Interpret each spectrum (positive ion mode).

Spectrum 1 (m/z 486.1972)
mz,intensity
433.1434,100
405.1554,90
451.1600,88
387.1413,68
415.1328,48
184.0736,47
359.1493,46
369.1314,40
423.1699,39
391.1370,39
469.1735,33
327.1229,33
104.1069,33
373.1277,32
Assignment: Mass differences fit H2O + NH3 to 451.1600. By mass alone: 104.1069 C5H14NO+. Possible markers: 104.1069 (choline). tR 4.6 min.

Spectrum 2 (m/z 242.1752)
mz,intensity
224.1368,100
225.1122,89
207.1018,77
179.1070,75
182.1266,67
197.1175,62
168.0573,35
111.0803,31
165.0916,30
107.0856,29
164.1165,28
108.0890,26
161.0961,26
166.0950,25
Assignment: Tentative composition C13H24NO3+. tR 4.9 min.

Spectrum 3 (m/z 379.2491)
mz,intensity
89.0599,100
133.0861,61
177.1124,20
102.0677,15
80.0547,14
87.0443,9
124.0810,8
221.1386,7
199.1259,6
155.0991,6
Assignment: Tentative composition C22H35O5+. tR 4.8 min.
Peak assignments: m/z 87.0443 C4H7O2+

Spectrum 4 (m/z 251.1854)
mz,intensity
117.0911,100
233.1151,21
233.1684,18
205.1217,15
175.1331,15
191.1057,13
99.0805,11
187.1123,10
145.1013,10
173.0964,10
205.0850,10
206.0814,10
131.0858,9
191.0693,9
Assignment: By mass alone: 117.0911 C6H13O2+. Ranked ion formulas (unconfirmed): C12H27O5+ 0.16. tR 4.6 min.

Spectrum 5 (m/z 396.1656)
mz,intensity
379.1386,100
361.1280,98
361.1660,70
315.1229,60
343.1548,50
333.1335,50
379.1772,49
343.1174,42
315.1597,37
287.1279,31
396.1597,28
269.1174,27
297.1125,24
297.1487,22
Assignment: Likely formula C19H22O8 ([M+NH4]+, ion C19H26NO8+). tR 4.7 min.
Peak assignments: m/z 379.1386 C19H23O8+ loss of NH3; m/z 361.1280 C19H21O7+ loss of H2O + NH3; m/z 343.1174 C19H19O6+ loss of 2 H2O + NH3; m/z 333.1335 C18H21O6+ loss of CH5NO2; m/z 315.1229 C18H19O5+ loss of CH7NO3; m/z 297.1125 C18H17O4+ loss of CH9NO4; m/z 287.1279 C17H19O4+ loss of C2H7NO4; m/z 269.1174 C17H17O3+ loss of C2H9NO5

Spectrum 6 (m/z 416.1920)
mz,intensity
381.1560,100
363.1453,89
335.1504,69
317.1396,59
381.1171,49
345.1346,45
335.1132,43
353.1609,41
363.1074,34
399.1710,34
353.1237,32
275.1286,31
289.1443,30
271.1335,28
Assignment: Likely formula C19H26O9 ([M+NH4]+, ion C19H30NO9+). tR 4.8 min.
Peak assignments: m/z 353.1237 C17H21O8+ loss of C2H9NO; m/z 345.1346 C19H21O6+ loss of H9NO3; m/z 335.1132 C17H19O7+ loss of C2H11NO2; m/z 317.1396 C18H21O5+ loss of CH9NO4; m/z 289.1443 C17H21O4+ loss of C2H9NO5; m/z 275.1286 C16H19O4+ loss of C3H11NO5; m/z 271.1335 C17H19O3+ loss of C2H11NO6

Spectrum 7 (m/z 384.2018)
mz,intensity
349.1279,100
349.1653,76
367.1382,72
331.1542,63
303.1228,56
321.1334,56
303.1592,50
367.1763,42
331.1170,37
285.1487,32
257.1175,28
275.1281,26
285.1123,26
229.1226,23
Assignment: Likely formula C19H26O7 ([M+NH4]+, ion C19H30NO7+). tR 5.2 min.
Peak assignments: m/z 367.1763 C19H27O7+ loss of NH3; m/z 349.1653 C19H25O6+ loss of H2O + NH3; m/z 331.1542 C19H23O5+ loss of 2 H2O + NH3; m/z 321.1334 C17H21O6+ loss of C2H9NO; m/z 303.1592 C18H23O4+ loss of CH7NO3; m/z 303.1228 C17H19O5+ loss of C2H11NO2; m/z 285.1487 C18H21O3+ loss of CH9NO4; m/z 285.1123 C17H17O4+ loss of C2H13NO3; m/z 275.1281 C16H19O4+ loss of C3H11NO3; m/z 257.1175 C16H17O3+ loss of C3H13NO4

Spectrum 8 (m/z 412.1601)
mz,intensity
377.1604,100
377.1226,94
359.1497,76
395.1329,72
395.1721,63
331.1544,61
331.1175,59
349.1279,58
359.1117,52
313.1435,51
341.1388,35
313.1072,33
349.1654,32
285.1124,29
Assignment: Likely formula C19H22O9 ([M+NH4]+, ion C19H26NO9+). tR 4.6 min.
Peak assignments: m/z 395.1329 C19H23O9+ loss of NH3; m/z 377.1226 C19H21O8+ loss of H2O + NH3; m/z 349.1279 C18H21O7+ loss of CH5NO2; m/z 331.1175 C18H19O6+ loss of CH7NO3; m/z 313.1072 C18H17O5+ loss of CH9NO4; m/z 285.1124 C17H17O4+ loss of C2H9NO5

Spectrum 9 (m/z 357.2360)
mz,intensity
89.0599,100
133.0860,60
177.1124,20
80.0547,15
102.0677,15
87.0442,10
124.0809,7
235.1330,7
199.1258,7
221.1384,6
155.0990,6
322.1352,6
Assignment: By mass alone: 133.0860 C6H13O3+, 89.0599 C4H9O2+, 87.0442 C4H7O2+. Possible markers: 133.0860 (polyethylene glycol unit), 89.0599 (polyethylene glycol unit). tR 4.6 min.

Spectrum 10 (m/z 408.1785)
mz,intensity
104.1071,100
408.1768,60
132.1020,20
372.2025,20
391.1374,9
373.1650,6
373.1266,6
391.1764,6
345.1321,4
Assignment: Tentative composition C22H27NNaO5+. Another ion of the same compound would help confirm this. tR 5.1 min.
Peak assignments: m/z 408.1768 C22H27NNaO5+ precursor; m/z 132.1020 C6H14NO2+; m/z 104.1071 C5H14NO+

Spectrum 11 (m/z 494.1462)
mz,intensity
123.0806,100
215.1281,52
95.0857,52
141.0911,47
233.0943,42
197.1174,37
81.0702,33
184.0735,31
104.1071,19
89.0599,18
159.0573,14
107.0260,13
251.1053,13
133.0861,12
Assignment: By mass alone: 141.0911 C8H13O2+, 133.0861 C6H13O3+, 123.0806 C8H11O+, 104.1071 C5H14NO+, 95.0857 C7H11+, 89.0599 C4H9O2+, 81.0702 C6H9+. Possible markers: 104.1071 (choline), 89.0599 (polyethylene glycol unit). tR 5.3 min.

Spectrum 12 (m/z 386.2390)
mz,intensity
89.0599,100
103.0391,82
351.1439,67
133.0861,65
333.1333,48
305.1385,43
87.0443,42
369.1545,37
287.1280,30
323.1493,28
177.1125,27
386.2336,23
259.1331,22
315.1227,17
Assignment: Likely formula C16H32O9 ([M+NH4]+, ion C16H36NO9+). Much of the strong signal is not assigned to this ion. tR 4.9 min.

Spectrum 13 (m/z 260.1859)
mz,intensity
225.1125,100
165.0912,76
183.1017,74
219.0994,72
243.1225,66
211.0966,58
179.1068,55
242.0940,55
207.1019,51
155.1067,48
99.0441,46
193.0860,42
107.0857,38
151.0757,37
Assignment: Likely formula C13H22O4 ([M+NH4]+, ion C13H26NO4+). tR 4.9 min.
Peak assignments: m/z 183.1017 C10H15O3+ loss of C3H11NO; m/z 179.1068 C11H15O2+ loss of C2H11NO2; m/z 165.0912 C10H13O2+ loss of C3H13NO2; m/z 155.1067 C9H15O2+ loss of C4H11NO2; m/z 107.0857 C8H11+ loss of C5H15NO4; m/z 99.0441 C5H7O2+ loss of C8H19NO2

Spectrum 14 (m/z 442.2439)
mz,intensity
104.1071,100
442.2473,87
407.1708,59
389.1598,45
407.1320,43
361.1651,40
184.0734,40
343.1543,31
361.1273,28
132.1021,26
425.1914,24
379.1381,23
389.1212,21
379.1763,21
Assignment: By mass alone: 132.1021 C6H14NO2+, 104.1071 C5H14NO+. Possible markers: 104.1071 (choline). tR 5.1 min.

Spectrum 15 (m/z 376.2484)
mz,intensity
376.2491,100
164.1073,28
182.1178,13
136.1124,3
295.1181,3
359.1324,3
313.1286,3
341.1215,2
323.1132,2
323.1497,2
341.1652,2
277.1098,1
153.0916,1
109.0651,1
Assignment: Likely formula C22H33NO4 ([M+H]+, ion C22H34NO4+). tR 4.9 min.
Peak assignments: m/z 376.2491 C22H34NO4+ precursor; m/z 182.1178 C10H16NO2+ loss of C12H18O2; m/z 164.1073 C10H14NO+; m/z 153.0916 C9H13O2+; m/z 136.1124 C9H14N+; m/z 109.0651 C7H9O+

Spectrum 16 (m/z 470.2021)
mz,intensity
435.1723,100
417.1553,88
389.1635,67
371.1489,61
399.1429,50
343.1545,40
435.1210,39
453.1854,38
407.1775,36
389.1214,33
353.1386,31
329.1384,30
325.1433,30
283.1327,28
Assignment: Likely formula C22H28O10 ([M+NH4]+, ion C22H32NO10+). tR 4.5 min.
Peak assignments: m/z 417.1553 C22H25O8+ loss of 2 H2O + NH3; m/z 371.1489 C21H23O6+ loss of CH9NO4; m/z 353.1386 C21H21O5+ loss of CH11NO5; m/z 343.1545 C20H23O5+ loss of C2H9NO5; m/z 329.1384 C19H21O5+ loss of C3H11NO5; m/z 325.1433 C20H21O4+ loss of C2H11NO6

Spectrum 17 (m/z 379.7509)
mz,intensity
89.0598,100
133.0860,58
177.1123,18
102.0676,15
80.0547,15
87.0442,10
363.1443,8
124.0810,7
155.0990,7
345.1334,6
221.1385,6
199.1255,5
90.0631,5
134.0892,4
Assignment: By mass alone: 133.0860 C6H13O3+, 89.0598 C4H9O2+, 87.0442 C4H7O2+. Possible markers: 133.0860 (polyethylene glycol unit), 89.0598 (polyethylene glycol unit). tR 4.8 min.

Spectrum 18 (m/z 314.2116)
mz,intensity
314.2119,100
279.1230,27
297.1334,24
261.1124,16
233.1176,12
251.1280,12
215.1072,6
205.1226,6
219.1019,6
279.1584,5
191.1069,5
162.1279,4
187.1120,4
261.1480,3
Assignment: By mass alone: 162.1279 C11H16N+. tR 5.0 min.

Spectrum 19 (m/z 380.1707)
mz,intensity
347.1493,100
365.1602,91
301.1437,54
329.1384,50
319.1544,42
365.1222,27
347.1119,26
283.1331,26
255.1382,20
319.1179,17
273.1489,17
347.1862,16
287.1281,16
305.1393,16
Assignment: The ion is C19H26NO7+. This scan alone may not settle the call. tR 5.2 min.

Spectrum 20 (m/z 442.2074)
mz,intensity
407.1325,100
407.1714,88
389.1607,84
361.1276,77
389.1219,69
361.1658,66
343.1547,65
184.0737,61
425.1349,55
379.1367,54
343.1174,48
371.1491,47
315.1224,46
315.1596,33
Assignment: Mass differences fit H2O + NH3 to 407.1714. tR 4.8 min.

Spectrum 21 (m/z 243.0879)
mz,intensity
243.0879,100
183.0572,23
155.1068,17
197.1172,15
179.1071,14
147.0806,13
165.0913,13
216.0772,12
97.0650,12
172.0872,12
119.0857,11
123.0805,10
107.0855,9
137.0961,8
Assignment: The ion is C12H11N4O2+. This scan alone may not settle the call. tR 5.2 min.

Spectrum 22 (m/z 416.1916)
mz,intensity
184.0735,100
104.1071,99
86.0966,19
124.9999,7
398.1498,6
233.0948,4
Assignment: By mass alone: 104.1071 C5H14NO+, 86.0966 C5H12N+. Possible markers: 104.1071 (choline). Ranked ion formulas (unconfirmed): C19H30NO9+ 0.82. tR 5.3 min.

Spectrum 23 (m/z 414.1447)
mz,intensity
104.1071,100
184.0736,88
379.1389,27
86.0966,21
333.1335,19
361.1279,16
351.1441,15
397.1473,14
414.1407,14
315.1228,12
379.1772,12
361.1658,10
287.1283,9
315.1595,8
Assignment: By mass alone: 104.1071 C5H14NO+, 86.0966 C5H12N+. Possible markers: 104.1071 (choline). Ranked ion formulas (unconfirmed): C15H30NO8P2+ 0.10. tR 4.9 min.

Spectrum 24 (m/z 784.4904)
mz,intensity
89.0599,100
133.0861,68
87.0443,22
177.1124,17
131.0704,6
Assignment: Likely HO-PEG17-OH, OCCOCCOCCOCCOCCOCCOCCOCCOCCOCCOCCOCCOCCOCCOCCOCCOCCO (C34H70O18, [M+NH4]+). Likely class: Organooxygen compounds. tR 4.9 min.
Peak assignments: m/z 177.1124 C8H17O4+; m/z 133.0861 C6H13O3+; m/z 131.0704 C6H11O3+; m/z 89.0599 C4H9O2+; m/z 87.0443 C4H7O2+
Chance of each structure for C34H70O18 [M+NH4]+: HO-PEG17-OH, OCCOCCOCCOCCOCCOCCOCCOCCOCCOCCOCCOCCOCCOCCOCCOCCOCCO: 0.87; something else: 0.13

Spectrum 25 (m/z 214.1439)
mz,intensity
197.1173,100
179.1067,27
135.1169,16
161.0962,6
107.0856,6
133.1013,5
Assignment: Likely Loliolide, CC1(C)CC(O)CC2(C)OC(=O)C=C12 (C11H16O3, [M+NH4]+). tR 4.9 min.
Peak assignments: m/z 197.1173 C11H17O3+ loss of NH3; m/z 179.1067 C11H15O2+ loss of H2O + NH3; m/z 161.0962 C11H13O+ loss of 2 H2O + NH3; m/z 135.1169 C10H15+ loss of CH5NO3; m/z 133.1013 C10H13+ loss of CH7NO3; m/z 107.0856 C8H11+ loss of C3H9NO3
Chance of each structure for C11H16O3 [M+NH4]+: Loliolide, CC1(C)CC(O)CC2(C)OC(=O)C=C12: 0.77; 8-hydroxy-5,5-dimethyl-4-oxatricyclo[5.2.1.02,6]decan-3-one, CC1(C)OC(=O)C2C3CC(O)C(C3)C21: 0.07; something else: 0.16

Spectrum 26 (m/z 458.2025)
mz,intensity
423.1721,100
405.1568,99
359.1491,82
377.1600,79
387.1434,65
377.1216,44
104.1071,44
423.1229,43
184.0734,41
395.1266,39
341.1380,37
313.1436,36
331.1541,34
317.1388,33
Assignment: By mass alone: 104.1071 C5H14NO+. Possible markers: 104.1071 (choline). tR 4.6 min.

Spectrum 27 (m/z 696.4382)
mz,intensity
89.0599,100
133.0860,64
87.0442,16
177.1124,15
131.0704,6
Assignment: Likely HO-PEG15-OH, OCCOCCOCCOCCOCCOCCOCCOCCOCCOCCOCCOCCOCCOCCOCCO (C30H62O16, [M+NH4]+). Likely class: Organooxygen compounds. tR 4.7 min.
Peak assignments: m/z 177.1124 C8H17O4+; m/z 133.0860 C6H13O3+; m/z 131.0704 C6H11O3+; m/z 89.0599 C4H9O2+; m/z 87.0442 C4H7O2+
Chance of each structure for C30H62O16 [M+NH4]+: HO-PEG15-OH, OCCOCCOCCOCCOCCOCCOCCOCCOCCOCCOCCOCCOCCOCCOCCO: 0.89; something else: 0.11

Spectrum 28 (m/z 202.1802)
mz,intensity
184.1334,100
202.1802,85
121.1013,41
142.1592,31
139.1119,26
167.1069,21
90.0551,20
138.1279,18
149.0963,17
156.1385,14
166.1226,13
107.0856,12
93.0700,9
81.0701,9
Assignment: Likely formula C11H23NO2 ([M+H]+, ion C11H24NO2+). tR 4.9 min.
Peak assignments: m/z 202.1802 C11H24NO2+ precursor; m/z 156.1385 C9H18NO+ loss of C2H6O; m/z 142.1592 C9H20N+ loss of C2H4O2; m/z 139.1119 C9H15O+ loss of C2H9NO; m/z 138.1279 C9H16N+ loss of C2H8O2; m/z 121.1013 C9H13+ loss of C2H11NO2; m/z 107.0856 C8H11+ loss of C3H13NO2; m/z 93.0700 C7H9+ loss of C4H15NO2; m/z 90.0551 C3H8NO2+ loss of C8H16; m/z 81.0701 C6H9+ loss of C5H15NO2

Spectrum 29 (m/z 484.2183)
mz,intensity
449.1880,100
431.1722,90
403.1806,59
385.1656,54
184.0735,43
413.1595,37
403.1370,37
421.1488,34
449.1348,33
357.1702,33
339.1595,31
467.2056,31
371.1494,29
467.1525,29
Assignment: No annotation. tR 5.1 min.

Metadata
Source given for the study: Ocean Environmental Samples
Mass spectrometer: Q Exactive
Method: Q Exactive
Study: 220420 EcoHABMBARI0421 EnvMetabOrbi
